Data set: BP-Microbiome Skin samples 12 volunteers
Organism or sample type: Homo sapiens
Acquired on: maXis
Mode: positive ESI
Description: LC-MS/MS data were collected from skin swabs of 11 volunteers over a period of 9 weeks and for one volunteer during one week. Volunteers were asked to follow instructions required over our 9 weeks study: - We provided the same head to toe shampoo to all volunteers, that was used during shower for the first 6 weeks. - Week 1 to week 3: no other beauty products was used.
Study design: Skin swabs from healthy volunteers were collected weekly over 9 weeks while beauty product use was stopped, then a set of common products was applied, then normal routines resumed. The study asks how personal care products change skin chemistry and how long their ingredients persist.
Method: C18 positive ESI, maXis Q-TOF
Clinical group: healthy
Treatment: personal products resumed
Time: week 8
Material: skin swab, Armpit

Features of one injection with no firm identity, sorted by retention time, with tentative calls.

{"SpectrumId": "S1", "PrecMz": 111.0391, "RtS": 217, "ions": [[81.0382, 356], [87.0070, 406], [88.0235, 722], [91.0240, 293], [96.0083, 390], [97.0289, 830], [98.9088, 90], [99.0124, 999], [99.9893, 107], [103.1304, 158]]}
No formula scored well. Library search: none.

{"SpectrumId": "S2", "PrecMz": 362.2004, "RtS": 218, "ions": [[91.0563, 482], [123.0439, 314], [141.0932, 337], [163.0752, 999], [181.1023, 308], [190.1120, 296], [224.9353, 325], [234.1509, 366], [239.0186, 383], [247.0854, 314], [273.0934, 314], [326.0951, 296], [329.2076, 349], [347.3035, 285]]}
No formula scored well. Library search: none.

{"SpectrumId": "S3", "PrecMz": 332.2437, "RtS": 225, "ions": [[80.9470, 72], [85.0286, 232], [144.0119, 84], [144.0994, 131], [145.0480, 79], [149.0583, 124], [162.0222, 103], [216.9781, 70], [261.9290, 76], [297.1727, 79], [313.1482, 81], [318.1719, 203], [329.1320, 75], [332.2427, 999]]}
Fragments with one fitting formula: 85.0286 C4H5O2+. No formula scored well. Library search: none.

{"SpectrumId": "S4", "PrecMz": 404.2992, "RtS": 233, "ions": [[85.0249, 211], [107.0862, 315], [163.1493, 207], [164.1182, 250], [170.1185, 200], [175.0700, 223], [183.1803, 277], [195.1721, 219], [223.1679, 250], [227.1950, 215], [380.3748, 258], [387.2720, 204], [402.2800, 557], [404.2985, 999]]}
Precursor loses NH3 to 387.2720. Fragments with one fitting formula: 170.1185 C9H16NO2+, 163.1493 C12H19+, 107.0862 C8H11+. No formula scored well. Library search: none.

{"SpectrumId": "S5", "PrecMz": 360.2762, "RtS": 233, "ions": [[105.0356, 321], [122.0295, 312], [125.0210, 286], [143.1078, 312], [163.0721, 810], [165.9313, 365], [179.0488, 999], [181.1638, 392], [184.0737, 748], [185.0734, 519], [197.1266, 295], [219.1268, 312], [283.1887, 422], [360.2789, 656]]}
Fragments with one fitting formula: 143.1078 C8H15O2+. No formula scored well. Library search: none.

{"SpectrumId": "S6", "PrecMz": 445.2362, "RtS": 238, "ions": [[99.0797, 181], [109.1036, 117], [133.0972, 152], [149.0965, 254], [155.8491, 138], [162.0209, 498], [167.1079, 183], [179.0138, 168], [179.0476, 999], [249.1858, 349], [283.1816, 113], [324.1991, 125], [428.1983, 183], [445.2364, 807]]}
Ion C21H37N2O6S+, likely [M+H]+ of C21H36N2O6S; structure open. This scan alone may not settle the call.
Peak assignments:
- 99.0797 = C6H11O+
- 133.0972 = C5H13N2O2+
- 149.0965 = C10H13O+
- 162.0209 = C5H8NO3S+
- 167.1079 = C10H15O2+
- 324.1991 = C18H30NO2S+
- 445.2364 = precursor

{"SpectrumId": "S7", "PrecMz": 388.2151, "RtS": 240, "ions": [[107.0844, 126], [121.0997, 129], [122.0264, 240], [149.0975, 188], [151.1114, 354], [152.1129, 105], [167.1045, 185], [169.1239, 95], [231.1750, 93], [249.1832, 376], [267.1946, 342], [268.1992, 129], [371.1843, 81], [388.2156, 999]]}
No formula scored well. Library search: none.

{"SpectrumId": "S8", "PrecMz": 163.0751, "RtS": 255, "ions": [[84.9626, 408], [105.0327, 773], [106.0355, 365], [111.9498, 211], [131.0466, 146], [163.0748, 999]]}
Ion C10H11O2+, likely [M+H]+ of C10H10O2; structure open.

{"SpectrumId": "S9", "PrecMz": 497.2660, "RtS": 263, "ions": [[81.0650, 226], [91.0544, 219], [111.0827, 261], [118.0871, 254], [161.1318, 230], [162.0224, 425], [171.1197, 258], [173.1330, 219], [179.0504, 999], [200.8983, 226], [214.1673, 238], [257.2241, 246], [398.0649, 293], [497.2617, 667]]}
Ion C23H42N2NaO6S+, likely [M+Na]+ of C23H42N2O6S; structure open. Likely class: Carboxylic acids and derivatives. This ion alone may not settle the call.
Peak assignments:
- 91.0544 = C7H7+
- 118.0871 = C5H12NO2+
- 161.1318 = C12H17+
- 162.0224 = C5H8NO3S+
- 171.1197 = C10H19S+
- 173.1330 = C13H17+
- 497.2617 = precursor

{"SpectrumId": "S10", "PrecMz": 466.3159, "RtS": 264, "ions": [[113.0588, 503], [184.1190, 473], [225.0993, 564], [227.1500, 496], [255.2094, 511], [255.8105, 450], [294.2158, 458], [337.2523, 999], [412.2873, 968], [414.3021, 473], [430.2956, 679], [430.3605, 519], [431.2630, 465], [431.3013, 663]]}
Tentative composition C26H44NO6+.

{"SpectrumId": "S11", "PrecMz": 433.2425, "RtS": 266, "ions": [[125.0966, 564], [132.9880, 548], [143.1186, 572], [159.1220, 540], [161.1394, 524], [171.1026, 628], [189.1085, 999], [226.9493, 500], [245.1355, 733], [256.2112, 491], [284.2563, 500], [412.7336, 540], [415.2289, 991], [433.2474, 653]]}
Precursor loses H2O to 415.2289. Fragments with one fitting formula: 161.1394 C6H17N4O+. No formula scored well. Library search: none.

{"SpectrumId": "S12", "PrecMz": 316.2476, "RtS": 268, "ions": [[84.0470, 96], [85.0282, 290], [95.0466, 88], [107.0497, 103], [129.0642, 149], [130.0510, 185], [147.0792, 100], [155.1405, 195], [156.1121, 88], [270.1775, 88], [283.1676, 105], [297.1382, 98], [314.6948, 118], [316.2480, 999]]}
Tentative composition C17H34NO4+.

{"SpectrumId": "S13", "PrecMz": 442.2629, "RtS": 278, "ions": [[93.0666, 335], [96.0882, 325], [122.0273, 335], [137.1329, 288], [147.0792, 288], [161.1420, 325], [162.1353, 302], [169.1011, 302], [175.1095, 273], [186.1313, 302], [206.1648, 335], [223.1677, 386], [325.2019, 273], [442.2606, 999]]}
Fragments with one fitting formula: 169.1011 C13H13+, 137.1329 C10H17+. No formula scored well. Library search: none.

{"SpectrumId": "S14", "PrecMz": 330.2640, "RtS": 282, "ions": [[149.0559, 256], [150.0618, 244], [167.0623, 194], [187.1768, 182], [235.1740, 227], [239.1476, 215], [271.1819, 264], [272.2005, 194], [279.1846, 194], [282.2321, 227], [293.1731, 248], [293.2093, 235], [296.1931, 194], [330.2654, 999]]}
Tentative composition C18H36NO4+. This scan alone may not settle the call. Some main peaks are unassigned, so the spectrum may be mixed.

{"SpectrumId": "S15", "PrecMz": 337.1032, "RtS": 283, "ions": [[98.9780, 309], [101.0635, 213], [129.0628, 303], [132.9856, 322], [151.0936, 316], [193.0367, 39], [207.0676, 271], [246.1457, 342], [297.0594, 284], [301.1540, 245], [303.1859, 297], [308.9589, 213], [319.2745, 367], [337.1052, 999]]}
Tentative composition C18H18NaO5+. This ion alone may not settle the call. Some main peaks are unassigned, so the spectrum may be mixed.

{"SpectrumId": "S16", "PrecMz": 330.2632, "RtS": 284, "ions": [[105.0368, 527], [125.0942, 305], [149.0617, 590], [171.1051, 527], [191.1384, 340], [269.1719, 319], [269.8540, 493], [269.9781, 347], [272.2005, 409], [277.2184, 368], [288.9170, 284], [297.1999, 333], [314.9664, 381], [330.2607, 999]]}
Tentative composition C18H36NO4+. This scan alone may not settle the call. Some main peaks are unassigned, so the spectrum may be mixed.

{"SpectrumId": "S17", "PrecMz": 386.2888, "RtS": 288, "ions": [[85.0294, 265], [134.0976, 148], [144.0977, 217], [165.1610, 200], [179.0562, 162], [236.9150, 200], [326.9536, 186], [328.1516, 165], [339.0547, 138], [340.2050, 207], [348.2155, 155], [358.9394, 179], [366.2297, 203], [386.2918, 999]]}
Tentative composition C21H40NO5+. This scan alone may not settle the call.

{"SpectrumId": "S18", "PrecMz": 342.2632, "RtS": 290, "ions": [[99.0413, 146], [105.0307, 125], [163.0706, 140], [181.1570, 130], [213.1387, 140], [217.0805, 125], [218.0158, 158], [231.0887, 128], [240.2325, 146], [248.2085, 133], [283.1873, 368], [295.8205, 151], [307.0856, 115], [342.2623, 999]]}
Composition C19H36NO4+; not identified further. This scan alone may not settle the call. Some main peaks are unassigned, so the spectrum may be mixed.

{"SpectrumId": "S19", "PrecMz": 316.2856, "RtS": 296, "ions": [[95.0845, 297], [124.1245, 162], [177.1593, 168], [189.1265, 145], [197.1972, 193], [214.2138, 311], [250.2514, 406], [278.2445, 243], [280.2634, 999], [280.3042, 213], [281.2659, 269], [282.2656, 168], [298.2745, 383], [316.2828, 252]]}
Tentative composition C18H38NO3+. Some main peaks are unassigned, so the spectrum may be mixed.

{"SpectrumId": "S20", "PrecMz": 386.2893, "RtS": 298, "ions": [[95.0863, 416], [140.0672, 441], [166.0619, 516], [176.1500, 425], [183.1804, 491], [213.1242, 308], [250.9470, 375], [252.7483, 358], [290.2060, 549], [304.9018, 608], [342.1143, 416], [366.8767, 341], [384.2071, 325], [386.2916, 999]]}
Tentative composition C21H40NO5+. This scan alone may not settle the call. Some main peaks are unassigned, so the spectrum may be mixed.

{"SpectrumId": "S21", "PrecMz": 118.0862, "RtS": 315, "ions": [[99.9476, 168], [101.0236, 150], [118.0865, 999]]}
Tentative composition C5H12NO2+. This scan alone may not settle the call.

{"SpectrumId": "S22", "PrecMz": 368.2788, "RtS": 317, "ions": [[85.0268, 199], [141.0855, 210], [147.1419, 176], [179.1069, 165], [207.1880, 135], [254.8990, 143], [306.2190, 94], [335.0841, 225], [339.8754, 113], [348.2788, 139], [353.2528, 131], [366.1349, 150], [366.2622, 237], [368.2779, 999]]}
Tentative composition C21H38NO4+. This scan alone may not settle the call.

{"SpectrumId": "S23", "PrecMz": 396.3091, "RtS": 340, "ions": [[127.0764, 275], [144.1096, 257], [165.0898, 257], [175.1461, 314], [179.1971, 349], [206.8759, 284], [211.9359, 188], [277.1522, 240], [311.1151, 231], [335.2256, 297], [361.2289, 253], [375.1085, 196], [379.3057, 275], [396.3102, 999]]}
Tentative composition C23H42NO4+. This scan alone may not settle the call. Some main peaks are unassigned, so the spectrum may be mixed.

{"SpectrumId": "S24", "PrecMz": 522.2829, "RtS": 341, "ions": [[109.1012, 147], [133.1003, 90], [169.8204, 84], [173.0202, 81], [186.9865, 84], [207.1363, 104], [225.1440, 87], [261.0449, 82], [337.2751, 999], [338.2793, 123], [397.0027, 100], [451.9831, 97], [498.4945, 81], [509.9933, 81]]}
Tentative composition C24H45NO9P+. Likely class: Glycerophospholipids.
Peak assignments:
- 109.1012 = C8H13+
- 133.1003 = C10H13+
- 173.0202 = C3H10O6P+
- 207.1363 = C13H19O2+
- 337.2751 = C21H37O3+

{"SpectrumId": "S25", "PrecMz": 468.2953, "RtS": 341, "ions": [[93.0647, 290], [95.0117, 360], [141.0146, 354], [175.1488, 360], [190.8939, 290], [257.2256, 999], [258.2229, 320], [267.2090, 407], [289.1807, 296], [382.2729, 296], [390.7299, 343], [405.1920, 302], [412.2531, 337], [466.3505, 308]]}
Tentative composition C25H42NO7+. This scan alone may not settle the call. Some main peaks are unassigned, so the spectrum may be mixed.

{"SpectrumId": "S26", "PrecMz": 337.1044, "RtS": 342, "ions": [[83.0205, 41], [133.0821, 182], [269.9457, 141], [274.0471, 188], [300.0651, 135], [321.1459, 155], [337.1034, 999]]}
Tentative composition C18H18NaO5+. This ion alone may not settle the call.

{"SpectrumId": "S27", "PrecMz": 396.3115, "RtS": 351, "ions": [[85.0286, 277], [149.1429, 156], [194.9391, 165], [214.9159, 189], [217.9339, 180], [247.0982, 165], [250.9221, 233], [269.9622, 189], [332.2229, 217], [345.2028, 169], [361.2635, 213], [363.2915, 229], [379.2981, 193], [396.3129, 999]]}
Tentative composition C23H42NO4+. This scan alone may not settle the call. Some main peaks are unassigned, so the spectrum may be mixed.

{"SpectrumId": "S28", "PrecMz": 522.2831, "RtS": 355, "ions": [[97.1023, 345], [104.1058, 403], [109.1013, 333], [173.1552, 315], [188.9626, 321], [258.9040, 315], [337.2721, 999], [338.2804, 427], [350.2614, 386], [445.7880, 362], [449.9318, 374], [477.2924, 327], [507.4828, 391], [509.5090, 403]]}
Fragments with one fitting formula: 109.1013 C8H13+, 104.1058 C5H14NO+, 97.1023 C7H13+. Commonly read as 104.1058 (choline), though other structures fit. No formula scored well. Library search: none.

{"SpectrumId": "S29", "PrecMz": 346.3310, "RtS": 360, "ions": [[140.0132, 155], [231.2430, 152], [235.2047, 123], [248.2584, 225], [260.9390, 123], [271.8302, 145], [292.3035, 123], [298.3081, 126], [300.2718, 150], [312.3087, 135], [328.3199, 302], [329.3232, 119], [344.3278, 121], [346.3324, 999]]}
Tentative composition C20H44NO3+.
